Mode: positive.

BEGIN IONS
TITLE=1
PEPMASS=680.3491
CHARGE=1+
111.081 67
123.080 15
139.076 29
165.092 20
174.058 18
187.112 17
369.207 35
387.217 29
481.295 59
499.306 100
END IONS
Low-mass fragments fit 123.080 C8H11O+, 111.081 C7H11O+. Observed at 205 s.

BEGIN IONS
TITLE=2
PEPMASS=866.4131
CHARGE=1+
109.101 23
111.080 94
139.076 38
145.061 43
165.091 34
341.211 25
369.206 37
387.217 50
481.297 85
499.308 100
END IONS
Ion formula probably C42H64N3O14S+. Confidence 0.61. Observed at 205 s.
Fragment ions: 165.091 C10H13O2+; 145.061 C5H9N2O3+; 139.076 C8H11O2+; 111.080 C7H11O+; 109.101 C8H13+
Structure candidates for C42H63N3O14S [M+H]+, most likely first: CC(=O)OC(C)(C)C(CC(=O)C(C)(O)C1C(O)CC2(C)C3CC=C4C(CC(O)C(=O)C4(C)C)C3(C)C(=O)CC12C)SCC(NC(=O)CCC(N)C(=O)O)C(=O)NCC(=O)O (in silico), p=15%; not listed, p=85%

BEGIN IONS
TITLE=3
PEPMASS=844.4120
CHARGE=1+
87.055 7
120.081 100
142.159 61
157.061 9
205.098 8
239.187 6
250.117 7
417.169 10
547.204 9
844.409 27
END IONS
Low-mass fragments fit 157.061 C6H9N2O3+, 142.159 C9H20N+, 120.081 C8H10N+, 87.055 C3H7N2O+. Observed at 207 s.

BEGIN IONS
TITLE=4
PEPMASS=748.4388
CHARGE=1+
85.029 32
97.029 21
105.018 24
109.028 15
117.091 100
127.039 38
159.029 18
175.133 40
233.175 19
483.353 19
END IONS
Low-mass fragments fit 127.039 C6H7O3+, 117.091 C6H13O2+, 109.028 C6H5O2+, 105.018 C3H5O4+, 97.029 C5H5O2+, 85.029 C4H5O2+. Ranked ion formulas (unconfirmed): C37H67NO12P+, score 0.15. Observed at 209 s.

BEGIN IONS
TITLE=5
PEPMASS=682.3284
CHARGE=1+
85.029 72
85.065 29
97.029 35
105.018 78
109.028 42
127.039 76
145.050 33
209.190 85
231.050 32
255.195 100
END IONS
Ion formula probably C30H52NO16+. Confidence 0.66. Observed at 215 s.
Fragment ions: 255.195 C15H27O3+; 231.050 C9H11O7+; 209.190 C14H25O+; 145.050 C6H9O4+; 127.039 C6H7O3+; 109.028 C6H5O2+; 105.018 C3H5O4+; 97.029 C5H5O2+; 85.065 C5H9O+; 85.029 C4H5O2+

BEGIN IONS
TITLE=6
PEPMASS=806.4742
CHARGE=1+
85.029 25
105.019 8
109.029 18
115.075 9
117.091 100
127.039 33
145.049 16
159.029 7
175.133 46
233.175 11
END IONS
Low-mass fragments fit 117.091 C6H13O2+, 109.029 C6H5O2+, 105.019 C3H5O4+, 85.029 C4H5O2+. Observed at 224 s.

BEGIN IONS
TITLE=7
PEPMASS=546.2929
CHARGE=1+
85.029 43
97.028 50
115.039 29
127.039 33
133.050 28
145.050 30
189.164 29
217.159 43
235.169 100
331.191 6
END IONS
Likely formula C26H40O11 ([M+NH4]+, ion C26H44NO11+). Likely class: Prenol lipids. Confidence 0.77. Observed at 229 s.
Fragment ions: 235.169 C15H23O2+; 217.159 C15H21O+; 189.164 C14H21+; 145.050 C6H9O4+; 133.050 C5H9O4+; 127.039 C6H7O3+; 115.039 C5H7O3+; 97.028 C5H5O2+; 85.029 C4H5O2+

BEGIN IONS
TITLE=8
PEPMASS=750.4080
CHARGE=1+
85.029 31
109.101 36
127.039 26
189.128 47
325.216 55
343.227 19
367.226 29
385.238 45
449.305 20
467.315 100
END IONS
Likely formula C39H56O13 ([M+NH4]+, ion C39H60NO13+). Confidence 0.81. Observed at 259 s.
Fragment ions: 467.315 C30H43O4+; 449.305 C30H41O3+; 385.238 C24H33O4+; 367.226 C24H31O3+; 343.227 C22H31O3+; 325.216 C22H29O2+; 189.128 C13H17O+; 127.039 C6H7O3+; 109.101 C8H13+; 85.029 C4H5O2+
Structure candidates for C39H56O13 [M+NH4]+, most likely first: CC(C)=CC1CC(C)(O)C2C(CC3(C)C4CC=C5C(CC(OC6OC(COC(=O)CC(=O)O)C(O)C(O)C6O)C(=O)C5(C)C)C4(C)C(=O)CC23C)O1 (in silico), p=17%; not listed, p=83%

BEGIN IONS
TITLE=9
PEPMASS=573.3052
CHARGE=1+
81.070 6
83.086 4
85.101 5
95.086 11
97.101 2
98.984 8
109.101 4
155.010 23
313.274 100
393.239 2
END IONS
Ion formula probably C25H50O12P+. This ion alone may not settle the call. Confidence 0.75. Observed at 299 s.
Fragment ions: 313.274 C19H37O3+; 155.010 C3H8O5P+; 98.984 H4O4P+; 95.086 C7H11+; 85.101 C6H13+; 81.070 C6H9+

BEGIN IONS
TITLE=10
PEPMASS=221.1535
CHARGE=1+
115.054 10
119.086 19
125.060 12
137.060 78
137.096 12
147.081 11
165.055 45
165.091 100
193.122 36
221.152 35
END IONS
Tentatively 2,6-Di-tert-butyl-1,4-benzoquinone, CC(C)(C)C1=CC(=O)C=C(C(C)(C)C)C1=O (C14H20O2, [M+H]+). Confidence 0.60. Observed at 308 s.
Fragment ions: 221.152 C14H21O2+ precursor; 193.122 C12H17O2+; 165.091 C10H13O2+; 147.081 C10H11O+; 137.096 C9H13O+; 137.060 C8H9O2+; 125.060 C7H9O2+; 119.086 C9H11+; 115.054 C9H7+
Structure candidates for C14H20O2 [M+H]+, most likely first: 2,6-Di-tert-butyl-1,4-benzoquinone, CC(C)(C)C1=CC(=O)C=C(C(C)(C)C)C1=O, p=60%; CC(C)(C)C1=CC(=O)C(C(C)(C)C)=CC1=O, p=7%; 2,2,5,7,8-Pentamethyl-6-chromanol, Cc1c(C)c2c(c(C)c1O)CCC(C)(C)O2, p=6%; 2,6-di(butan-2-yl)cyclohexa-2,5-diene-1,4-dione, CCC(C)C1=CC(=O)C=C(C(C)CC)C1=O, p=4%; not listed, p=23%

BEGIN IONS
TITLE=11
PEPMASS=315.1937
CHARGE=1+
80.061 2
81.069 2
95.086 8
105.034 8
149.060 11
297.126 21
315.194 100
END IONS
Composition C18H28NaO3+; not identified further. This ion alone may not settle the call. Confidence 0.98. Observed at 309 s.
Fragment ions: 315.194 C18H28NaO3+ precursor; 149.060 C9H9O2+; 105.034 C7H5O+; 95.086 C7H11+; 81.069 C6H9+

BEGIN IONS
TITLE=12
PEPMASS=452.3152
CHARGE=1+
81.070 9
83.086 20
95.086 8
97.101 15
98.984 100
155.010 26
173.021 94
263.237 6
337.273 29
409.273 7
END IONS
Ranked ion formulas (unconfirmed): C22H47NO6P+, score 0.87. Top candidate: [M+H]+ of C22H46NO6P. If C22H47NO6P+: fragments: 409.273 C20H42O6P+, 337.273 C21H37O3+, 173.021 C3H10O6P+, 155.010 C3H8O5P+, 98.984 H4O4P+, 97.101 C7H13+, 95.086 C7H11+, 83.086 C6H11+, 81.070 C6H9+. Observed at 309 s.

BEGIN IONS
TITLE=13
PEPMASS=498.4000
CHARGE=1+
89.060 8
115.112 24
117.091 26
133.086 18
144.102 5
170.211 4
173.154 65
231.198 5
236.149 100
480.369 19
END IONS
Composition C25H56NO8+; not identified further. Likely class: Organooxygen compounds. This scan alone may not settle the call. Confidence 0.95. Observed at 311 s.
Fragment ions: 236.149 C10H22NO5+; 173.154 C10H21O2+; 133.086 C6H13O3+; 117.091 C6H13O2+; 115.112 C7H15O+; 89.060 C4H9O2+

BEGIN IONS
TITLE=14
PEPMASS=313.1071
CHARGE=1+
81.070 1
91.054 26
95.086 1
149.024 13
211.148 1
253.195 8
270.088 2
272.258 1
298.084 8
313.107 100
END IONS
Likely formula C18H16O5 ([M+H]+, ion C18H17O5+). Confidence 0.85. Observed at 318 s.
Fragment ions: 313.107 C18H17O5+ precursor; 298.084 C17H14O5+•; 149.024 C8H5O3+; 95.086 C7H11+; 91.054 C7H7+

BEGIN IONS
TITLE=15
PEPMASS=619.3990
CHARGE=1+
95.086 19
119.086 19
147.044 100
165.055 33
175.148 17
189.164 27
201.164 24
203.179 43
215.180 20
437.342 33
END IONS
[M+H]+ of C39H54O6; a weak lead is 3-O-cis-Coumaroylmaslinic acid, CC1(C)CCC2(C(=O)O)CCC3(C)C(=CCC4C5(C)CC(O)C(OC(=O)C=Cc6ccc(O)cc6)C(C)(C)C5CCC43C)C2C1 or something close to it. Likely class: Prenol lipids. Confidence 0.52. Observed at 328 s.
Fragment ions: 437.342 C30H45O2+; 215.180 C16H23+; 203.179 C15H23+; 201.164 C15H21+; 189.164 C14H21+; 175.148 C13H19+; 165.055 C9H9O3+; 147.044 C9H7O2+; 119.086 C9H11+; 95.086 C7H11+
Structure candidates for C39H54O6 [M+H]+, most likely first: 3-O-cis-Coumaroylmaslinic acid, CC1(C)CCC2(C(=O)O)CCC3(C)C(=CCC4C5(C)CC(O)C(OC(=O)C=Cc6ccc(O)cc6)C(C)(C)C5CCC43C)C2C1, p=17%; CC1CCC2(C(=O)O)CCC3(C)C(=CCC4C5(C)CC(O)C(OC(=O)C=Cc6ccc(O)cc6)C(C)(C)C5CCC43C)C2C1C, p=9%; not listed, p=74%

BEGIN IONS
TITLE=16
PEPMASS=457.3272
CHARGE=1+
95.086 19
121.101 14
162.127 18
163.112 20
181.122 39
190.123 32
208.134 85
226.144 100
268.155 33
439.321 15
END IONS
Low-mass fragments fit 163.112 C11H15O+, 162.127 C11H16N+, 121.101 C9H13+, 95.086 C7H11+. Ranked ion formulas (unconfirmed): C24H45N2O6+, score 0.47. Observed at 328 s.

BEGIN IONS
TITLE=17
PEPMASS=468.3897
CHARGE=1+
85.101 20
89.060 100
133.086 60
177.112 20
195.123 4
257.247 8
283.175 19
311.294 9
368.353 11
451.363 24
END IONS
Likely formula C24H50O7 ([M+NH4]+, ion C24H54NO7+). Likely class: Organooxygen compounds. Confidence 0.81. Observed at 329 s.
Fragment ions: 451.363 C24H51O7+; 368.353 C23H46NO2+; 283.175 C12H27O7+; 257.247 C16H33O2+; 85.101 C6H13+
Structure candidates for C24H50O7 [M+NH4]+, most likely first: Hexaethylene glycol monododecyl ether, CCCCCCCCCCCCOCCOCCOCCOCCOCCOCCO, p=38%; CCCCCCCCCCC(C)OCCOCCOCCOCCOCCOCCO (in silico), p=5%; not listed, p=57%

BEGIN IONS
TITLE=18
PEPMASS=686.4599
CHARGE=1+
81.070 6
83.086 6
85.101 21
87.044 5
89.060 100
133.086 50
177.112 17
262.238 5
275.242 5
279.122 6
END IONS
Ion formula probably C40H64NO8+. This scan alone may not settle the call. Confidence 0.65. Observed at 346 s.
Fragment ions: 279.122 C15H19O5+; 262.238 C14H32NO3+; 87.044 C4H7O2+; 85.101 C6H13+; 83.086 C6H11+; 81.070 C6H9+
Structure candidates for C40H60O8 [M+NH4]+, most likely first: CC(C)(C)c1cc(CCC(=O)OCC2(COC(=O)CCc3cc(C(C)(C)C)c(O)c(C(C)(C)C)c3)COCOC2)cc(C(C)(C)C)c1O (in silico), p=12%; CC(COC=O)(COC(=O)CCc1cc(C(C)(C)C)c(O)c(C(C)(C)C)c1)COC(=O)CCc1cc(C(C)(C)C)c(O)c(C(C)(C)C)c1, p=3%; not listed, p=85%

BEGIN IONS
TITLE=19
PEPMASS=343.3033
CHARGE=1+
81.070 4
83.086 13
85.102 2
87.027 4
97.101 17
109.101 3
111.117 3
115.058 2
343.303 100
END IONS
Ranked ion formulas (unconfirmed): C21H43OS+, score 0.83. Top candidate: [M+H]+ of C21H42OS. If C21H43OS+: main product ions: 115.058 C6H11S+, 111.117 C8H15+, 109.101 C8H13+, 97.101 C7H13+, 87.027 C4H7S+, 85.102 C6H13+, 83.086 C6H11+, 81.070 C6H9+. Observed at 364 s.

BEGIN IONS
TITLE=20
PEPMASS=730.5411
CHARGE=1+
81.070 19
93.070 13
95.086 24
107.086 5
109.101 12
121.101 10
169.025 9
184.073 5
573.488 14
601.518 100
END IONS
Ion formula probably C40H77NO8P+. Confidence 0.55. Observed at 460 s.
Fragment ions: 601.518 C39H69O4+; 573.488 C37H65O4+; 184.073 C5H15NO4P+; 169.025 C4H10O5P+; 121.101 C9H13+; 109.101 C8H13+; 107.086 C8H11+; 95.086 C7H11+; 93.070 C7H9+; 81.070 C6H9+

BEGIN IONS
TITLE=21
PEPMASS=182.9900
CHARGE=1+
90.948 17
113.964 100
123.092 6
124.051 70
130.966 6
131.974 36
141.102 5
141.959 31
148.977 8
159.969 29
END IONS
Likely inorganic or metal-containing ion. Confidence 0.80. Observed at 462 s.

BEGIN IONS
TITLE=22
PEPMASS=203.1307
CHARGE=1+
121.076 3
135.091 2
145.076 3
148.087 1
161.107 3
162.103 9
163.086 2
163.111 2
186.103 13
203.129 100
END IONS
Ion formula probably C11H15N4+. Confidence 0.84. Observed at 462 s.
Fragment ions: 203.129 C11H15N4+ precursor; 186.103 C11H12N3+; 163.111 C9H13N3+•; 162.103 C9H12N3+; 161.107 C10H13N2+; 148.087 C8H10N3+; 145.076 C9H9N2+; 135.091 C8H11N2+; 121.076 C7H9N2+

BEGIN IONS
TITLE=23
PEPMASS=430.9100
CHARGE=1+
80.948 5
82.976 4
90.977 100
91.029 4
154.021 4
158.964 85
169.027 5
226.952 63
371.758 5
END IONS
Likely inorganic or metal-containing ion. Confidence 0.80. Observed at 463 s.

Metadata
Organism or sample type: Cucumis melo
MS platform: Q Exactive
Study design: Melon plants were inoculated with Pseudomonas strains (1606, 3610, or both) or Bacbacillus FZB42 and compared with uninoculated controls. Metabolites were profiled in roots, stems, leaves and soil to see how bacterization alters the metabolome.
Sample metadata: material: root; treatment: Pseudomonas 3610
Title: bacterized plants
Repository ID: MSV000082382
